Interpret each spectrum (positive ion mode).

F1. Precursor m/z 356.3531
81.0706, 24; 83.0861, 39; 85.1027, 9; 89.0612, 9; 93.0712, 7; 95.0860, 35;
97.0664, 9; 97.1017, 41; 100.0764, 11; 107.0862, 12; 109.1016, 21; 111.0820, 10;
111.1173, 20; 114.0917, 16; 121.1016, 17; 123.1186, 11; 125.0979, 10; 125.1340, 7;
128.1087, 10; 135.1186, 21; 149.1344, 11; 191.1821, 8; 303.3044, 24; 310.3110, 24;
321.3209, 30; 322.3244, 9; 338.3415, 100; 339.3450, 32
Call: Peaks explained: 97.1017 C7H13+, 95.0860 C7H11+, 83.0861 C6H11+. C22H46NO2+; most likely C22H45NO2 as [M+H]+. No structure assigned. Likely class: Fatty Acyls. Retention 342 s.

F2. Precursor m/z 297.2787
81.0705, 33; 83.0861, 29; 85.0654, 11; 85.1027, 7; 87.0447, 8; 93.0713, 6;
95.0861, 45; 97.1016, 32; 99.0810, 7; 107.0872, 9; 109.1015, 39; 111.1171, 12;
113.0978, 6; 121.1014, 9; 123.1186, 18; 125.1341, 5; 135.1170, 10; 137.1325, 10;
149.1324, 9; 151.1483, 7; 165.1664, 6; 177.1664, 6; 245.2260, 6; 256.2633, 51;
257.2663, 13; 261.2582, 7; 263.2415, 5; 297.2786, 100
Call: Neutral losses: 2 H2O to 261.2582. C19H37O2+; most likely C19H36O2 as [M+H]+. No structure assigned. Retention 343 s.

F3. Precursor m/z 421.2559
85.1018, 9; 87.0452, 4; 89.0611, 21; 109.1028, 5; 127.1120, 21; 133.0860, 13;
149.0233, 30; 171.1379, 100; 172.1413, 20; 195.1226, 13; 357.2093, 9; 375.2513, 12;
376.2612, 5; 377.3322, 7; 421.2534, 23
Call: Neutral losses: CH2O2 to 375.2513. Best ion formula, uncertain: C22H38NaO6+. This ion alone may not settle the call. Retention 343 s.

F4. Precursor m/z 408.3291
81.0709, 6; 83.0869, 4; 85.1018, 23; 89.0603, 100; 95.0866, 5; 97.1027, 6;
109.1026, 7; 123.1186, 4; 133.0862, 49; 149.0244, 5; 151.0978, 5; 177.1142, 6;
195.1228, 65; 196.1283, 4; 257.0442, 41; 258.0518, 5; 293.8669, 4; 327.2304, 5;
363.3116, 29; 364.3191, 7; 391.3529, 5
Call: Small ions: 133.0862 C6H13O3+, 89.0603 C4H9O2+, 85.1018 C6H13+. Retention 344 s.

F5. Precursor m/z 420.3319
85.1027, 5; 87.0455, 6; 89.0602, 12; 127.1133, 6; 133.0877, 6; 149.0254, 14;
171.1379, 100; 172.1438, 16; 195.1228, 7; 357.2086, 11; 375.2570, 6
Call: [M+NH4]+ of C22H42O6, probably Triethylene glycol bis(2-ethylhexanoate), CCCCC(CC)C(=O)OCCOCCOCCOC(=O)C(CC)CCCC. This scan alone may not settle the call. Retention 345 s.
Structure candidates for C22H42O6 [M+NH4]+, most likely first: Triethylene glycol bis(2-ethylhexanoate), CCCCC(CC)C(=O)OCCOCCOCCOC(=O)C(CC)CCCC (0.80); something else (0.20)

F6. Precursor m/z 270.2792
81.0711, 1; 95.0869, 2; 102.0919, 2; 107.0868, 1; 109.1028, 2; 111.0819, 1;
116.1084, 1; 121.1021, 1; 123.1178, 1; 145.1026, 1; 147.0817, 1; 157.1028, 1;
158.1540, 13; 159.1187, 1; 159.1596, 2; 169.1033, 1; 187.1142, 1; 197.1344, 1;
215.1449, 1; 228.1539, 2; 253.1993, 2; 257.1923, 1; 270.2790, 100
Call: Peaks explained: 158.1540 C9H20NO+, 102.0919 C5H12NO+. C17H36NO+; most likely C17H35NO as [M+H]+. No structure assigned. Retention 345 s.
Structure candidates for C17H35NO [M+H]+, most likely first: N-octylnonanamide, CCCCCCCCNC(=O)CCCCCCCC (0.27); 7-methyl-N-octyloctanamide, CCCCCCCCNC(=O)CCCCCC(C)C (0.04); something else (0.69)

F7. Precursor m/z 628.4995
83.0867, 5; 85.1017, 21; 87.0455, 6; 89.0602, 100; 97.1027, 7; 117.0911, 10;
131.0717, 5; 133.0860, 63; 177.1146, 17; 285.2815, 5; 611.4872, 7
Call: Peaks explained: 133.0860 C6H13O3+, 117.0911 C6H13O2+, 89.0602 C4H9O2+, 85.1017 C6H13+. Tentatively CCCCCCCCCCCCCCOCCOCCOCCOCCOCCOCCOCCOCCOCCO or a related isomer (C32H66O10, [M+NH4]+). Likely class: Organooxygen compounds. Retention 345 s.
Structure candidates for C32H66O10 [M+NH4]+, most likely first: CCCCCCCCCCCCCCOCCOCCOCCOCCOCCOCCOCCOCCOCCO (0.69); something else (0.31)

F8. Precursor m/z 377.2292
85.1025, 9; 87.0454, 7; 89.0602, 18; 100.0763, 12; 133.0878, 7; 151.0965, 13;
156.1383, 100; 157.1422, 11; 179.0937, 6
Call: Best ion formula, uncertain: C20H34NaO5+. This ion alone may not settle the call. Some main peaks are unassigned, so the spectrum may be mixed. Retention 346 s.

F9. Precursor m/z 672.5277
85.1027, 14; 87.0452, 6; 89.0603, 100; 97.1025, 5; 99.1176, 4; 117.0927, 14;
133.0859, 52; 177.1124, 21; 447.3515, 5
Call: Fragment formulas: 177.1124 C8H17O4+, 133.0859 C6H13O3+, 99.1176 C7H15+, 97.1025 C7H13+, 89.0603 C4H9O2+, 87.0452 C4H7O2+. C34H74NO11+; most likely C34H70O11 as [M+NH4]+. No structure assigned. Likely class: Organooxygen compounds. Retention 346 s.
Structure candidates for C34H70O11 [M+NH4]+, most likely first: CCCCCCCCCCCCCCOCCOCCOCCOCCOCCOCCOCCOCCOCCOCCO (0.28); CCCCCCCCCCCCC(C)OCCOCCOCCOCCOCCOCCOCCOCCOCCOCCO (in silico) (0.05); something else (0.67)

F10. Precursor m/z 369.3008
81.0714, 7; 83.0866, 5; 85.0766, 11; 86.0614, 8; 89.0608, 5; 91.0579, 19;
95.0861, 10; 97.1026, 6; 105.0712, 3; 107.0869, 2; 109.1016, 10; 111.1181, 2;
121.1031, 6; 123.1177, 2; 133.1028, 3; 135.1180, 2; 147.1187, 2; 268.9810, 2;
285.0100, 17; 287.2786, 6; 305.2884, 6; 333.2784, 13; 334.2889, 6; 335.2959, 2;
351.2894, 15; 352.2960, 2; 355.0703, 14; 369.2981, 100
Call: Small ions: 135.1180 C10H15+, 123.1177 C9H15+, 109.1016 C8H13+, 95.0861 C7H11+, 85.0766 C4H9N2+. Retention 347 s.

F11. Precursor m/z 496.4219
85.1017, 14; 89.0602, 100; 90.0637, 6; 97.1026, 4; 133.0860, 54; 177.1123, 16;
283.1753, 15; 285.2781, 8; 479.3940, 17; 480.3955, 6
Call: Fragment formulas: 283.1753 C12H27O7+, 85.1017 C6H13+. Tentatively 3,6,9,12,15,18-Hexaoxadotriacontan-1-ol, CCCCCCCCCCCCCCOCCOCCOCCOCCOCCOCCO or a related isomer (C26H54O7, [M+NH4]+). Likely class: Organooxygen compounds. Retention 347 s.
Structure candidates for C26H54O7 [M+NH4]+, most likely first: 3,6,9,12,15,18-Hexaoxadotriacontan-1-ol, CCCCCCCCCCCCCCOCCOCCOCCOCCOCCOCCO (0.59); something else (0.41)

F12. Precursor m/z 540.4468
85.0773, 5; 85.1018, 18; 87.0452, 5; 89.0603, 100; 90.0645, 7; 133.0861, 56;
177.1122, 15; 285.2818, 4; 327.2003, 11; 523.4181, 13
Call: Tentatively CCCCCCCCCCCCCCOCCOCCOCCOCCOCCOCCOCCO or a related isomer (C28H58O8, [M+NH4]+). Likely class: Organooxygen compounds. This scan alone may not settle the call. Retention 347 s.
Structure candidates for C28H58O8 [M+NH4]+, most likely first: CCCCCCCCCCCCCCOCCOCCOCCOCCOCCOCCOCCO (0.15); CCCCCCCCCCCCOCC(C)OCC(C)OCCOCCOCCOCCOCCO (0.05); something else (0.80)

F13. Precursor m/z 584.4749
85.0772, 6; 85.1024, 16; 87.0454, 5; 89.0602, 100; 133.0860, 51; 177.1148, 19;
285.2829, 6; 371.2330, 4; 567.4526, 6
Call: Tentatively CCCCCCCCCCCCCCOCCOCCOCCOCCOCCOCCOCCOCCO or a related isomer (C30H62O9, [M+NH4]+). Likely class: Organooxygen compounds. Retention 348 s.
Structure candidates for C30H62O9 [M+NH4]+, most likely first: CCCCCCCCCCCCCCOCCOCCOCCOCCOCCOCCOCCOCCO (0.64); something else (0.36)

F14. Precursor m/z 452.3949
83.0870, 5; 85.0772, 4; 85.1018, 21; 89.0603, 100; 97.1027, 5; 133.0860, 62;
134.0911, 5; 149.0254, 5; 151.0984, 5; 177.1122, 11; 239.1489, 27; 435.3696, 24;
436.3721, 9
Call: Neutral losses: NH3 to 435.3696. Fragments: 435.3696 C24H51O6+, 239.1489 C10H23O6+, 85.1018 C6H13+. Tentatively CCCCCCCCCCCCCCOCCOCCOCCOCCOCCO or a related isomer (C24H50O6, [M+NH4]+). Likely class: Organooxygen compounds. Retention 348 s.
Structure candidates for C24H50O6 [M+NH4]+, most likely first: CCCCCCCCCCCCCCOCCOCCOCCOCCOCCO (0.55); something else (0.45)

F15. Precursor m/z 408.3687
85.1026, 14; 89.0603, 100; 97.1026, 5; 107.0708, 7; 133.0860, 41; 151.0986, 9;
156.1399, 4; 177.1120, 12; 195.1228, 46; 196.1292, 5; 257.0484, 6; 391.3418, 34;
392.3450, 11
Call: Tentatively 2-[2-[2-(2-tetradecoxyethoxy)ethoxy]ethoxy]ethanol, CCCCCCCCCCCCCCOCCOCCOCCOCCO or a related isomer (C22H46O5, [M+NH4]+). Likely class: Organooxygen compounds. Retention 348 s.
Structure candidates for C22H46O5 [M+NH4]+, most likely first: 2-[2-[2-(2-tetradecoxyethoxy)ethoxy]ethoxy]ethanol, CCCCCCCCCCCCCCOCCOCCOCCOCCO (0.69); something else (0.31)

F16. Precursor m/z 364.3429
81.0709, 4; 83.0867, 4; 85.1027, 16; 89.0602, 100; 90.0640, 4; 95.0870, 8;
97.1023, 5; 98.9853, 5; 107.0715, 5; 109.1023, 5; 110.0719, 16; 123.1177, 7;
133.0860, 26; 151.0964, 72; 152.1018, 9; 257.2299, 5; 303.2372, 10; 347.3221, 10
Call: Best ion formula, uncertain: C20H46NO4+. This scan alone may not settle the call. Retention 349 s.
Structure candidates for C20H42O4 [M+NH4]+, most likely first: 2-[2-(2-tetradecoxyethoxy)ethoxy]ethanol, CCCCCCCCCCCCCCOCCOCCOCCO (0.28); 2-[2-(2-tetradecan-2-yloxyethoxy)ethoxy]ethanol, CCCCCCCCCCCCC(C)OCCOCCOCCO (0.04); something else (0.68)

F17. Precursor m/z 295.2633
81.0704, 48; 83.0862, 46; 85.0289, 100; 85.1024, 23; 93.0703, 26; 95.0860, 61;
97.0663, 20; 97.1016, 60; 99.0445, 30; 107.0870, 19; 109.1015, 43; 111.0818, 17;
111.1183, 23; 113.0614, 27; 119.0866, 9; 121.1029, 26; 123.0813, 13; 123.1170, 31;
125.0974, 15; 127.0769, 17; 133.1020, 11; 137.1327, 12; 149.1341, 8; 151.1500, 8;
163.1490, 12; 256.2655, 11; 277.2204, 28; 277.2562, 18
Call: Ranked ion formulas (unconfirmed): C19H35O2+ 0.94. Under C19H35O2+: peaks explained: 109.1015 C8H13+, 97.1016 C7H13+, 95.0860 C7H11+, 85.0289 C4H5O2+, 83.0862 C6H11+, 81.0704 C6H9+. Retention 350 s.

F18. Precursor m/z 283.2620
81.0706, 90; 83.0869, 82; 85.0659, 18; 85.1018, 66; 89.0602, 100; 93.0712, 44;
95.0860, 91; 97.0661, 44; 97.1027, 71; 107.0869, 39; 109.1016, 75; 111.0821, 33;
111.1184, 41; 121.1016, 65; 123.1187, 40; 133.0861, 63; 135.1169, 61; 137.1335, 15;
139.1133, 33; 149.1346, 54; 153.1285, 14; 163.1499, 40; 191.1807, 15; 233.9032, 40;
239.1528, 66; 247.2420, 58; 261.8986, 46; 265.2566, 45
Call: Neutral losses: 2 H2O to 247.2420. Best ion formula, uncertain: C18H35O2+. This scan alone may not settle the call. Retention 351 s.

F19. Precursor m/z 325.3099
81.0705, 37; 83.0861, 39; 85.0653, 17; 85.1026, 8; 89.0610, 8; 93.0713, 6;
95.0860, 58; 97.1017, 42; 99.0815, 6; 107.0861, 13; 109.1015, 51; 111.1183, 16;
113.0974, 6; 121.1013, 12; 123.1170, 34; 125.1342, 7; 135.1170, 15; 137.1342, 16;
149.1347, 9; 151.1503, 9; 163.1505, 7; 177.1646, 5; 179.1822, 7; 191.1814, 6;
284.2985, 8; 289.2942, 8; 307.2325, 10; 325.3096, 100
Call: C21H41O2+; most likely C21H40O2 as [M+H]+. No structure assigned. Retention 351 s.

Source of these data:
Instrument: Orbitrap (Q-Exactive)
Study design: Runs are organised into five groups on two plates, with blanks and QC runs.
Run type: blank
